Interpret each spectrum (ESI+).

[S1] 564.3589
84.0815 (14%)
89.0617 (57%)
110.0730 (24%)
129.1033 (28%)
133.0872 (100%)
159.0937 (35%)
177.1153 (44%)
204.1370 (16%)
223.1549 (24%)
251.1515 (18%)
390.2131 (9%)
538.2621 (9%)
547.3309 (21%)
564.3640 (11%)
[M+NH4]+ of C24H50O13, probably dodecaethylene glycol, OCCOCCOCCOCCOCCOCCOCCOCCOCCOCCOCCOCCO. It comes off at 3.3 min.
Peak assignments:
  89.0617 C4H9O2+
  133.0872 C6H13O3+
  177.1153 C8H17O4+
  223.1549 C10H23O5+
  251.1515 C11H23O6+
  564.3640 C24H54NO13+ precursor
Possible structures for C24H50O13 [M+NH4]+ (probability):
  dodecaethylene glycol, OCCOCCOCCOCCOCCOCCOCCOCCOCCOCCOCCOCCO: 0.79
  other: 0.21

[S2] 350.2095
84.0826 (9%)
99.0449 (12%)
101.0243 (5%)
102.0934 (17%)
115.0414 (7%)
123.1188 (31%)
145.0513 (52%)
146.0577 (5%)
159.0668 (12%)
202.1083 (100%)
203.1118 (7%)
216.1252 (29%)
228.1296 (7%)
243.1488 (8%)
Ion C18H28N3O4+, likely [M+H]+ of C18H27N3O4; structure open. A better scan would help confirm this. It comes off at 3.2 min.
Peak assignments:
  84.0826 C5H10N+
  99.0449 C5H7O2+
  101.0243 C4H5O3+
  102.0934 C5H12NO+
  115.0414 C5H7O3+
  123.1188 C9H15+
  145.0513 C6H9O4+
  159.0668 C7H11O4+
  202.1083 C9H16NO4+
  216.1252 C10H18NO4+
Possible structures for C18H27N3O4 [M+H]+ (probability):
  Leu-Ala-Phe, CC(C)CC(N)C(=O)NC(C)C(=O)NC(Cc1ccccc1)C(=O)O: 0.06
  Phe-Ala-Ile, CCC(C)C(NC(=O)C(C)NC(=O)C(N)Cc1ccccc1)C(=O)O: 0.06
  Phe-Ile-Ala, CCC(C)C(NC(=O)C(N)Cc1ccccc1)C(=O)NC(C)C(=O)O: 0.04
  Ala-Phe-Leu, CC(C)CC(NC(=O)C(Cc1ccccc1)NC(=O)C(C)N)C(=O)O: 0.04
  Phe-Leu-Ala, CC(C)CC(NC(=O)C(N)Cc1ccccc1)C(=O)NC(C)C(=O)O: 0.04
  other: 0.76

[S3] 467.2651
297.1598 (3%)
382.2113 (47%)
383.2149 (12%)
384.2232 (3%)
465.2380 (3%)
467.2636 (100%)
Ion C24H36N4NaO4+, likely [M+Na]+ of C24H36N4O4; structure open. A better scan would help confirm this. It comes off at 3.3 min.
Peak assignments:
  382.2113 C20H29N3NaO3+
  384.2232 C23H30NO4+
  467.2636 C24H36N4NaO4+ precursor
Possible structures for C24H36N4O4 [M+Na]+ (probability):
  CC(C)NC(=O)N1CCC(CC(=O)O)C(CCN2CC3CC(C2)c2cccc(=O)n2C3)C1: 0.10
  CCCNC(=O)N(C)CC1Oc2ncc(C3=CCCC3)cc2C(=O)N(C(C)CO)CC1C: 0.04
  other: 0.86

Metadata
Sample origin: Mus musculus
MS platform: impact
Preparation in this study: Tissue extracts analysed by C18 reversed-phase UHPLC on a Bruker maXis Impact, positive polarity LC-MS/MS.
Sample: material: vagina; treatment: Trichomonas colonization; method: C18 RP-UHPLC positive maXis Impact
MassIVE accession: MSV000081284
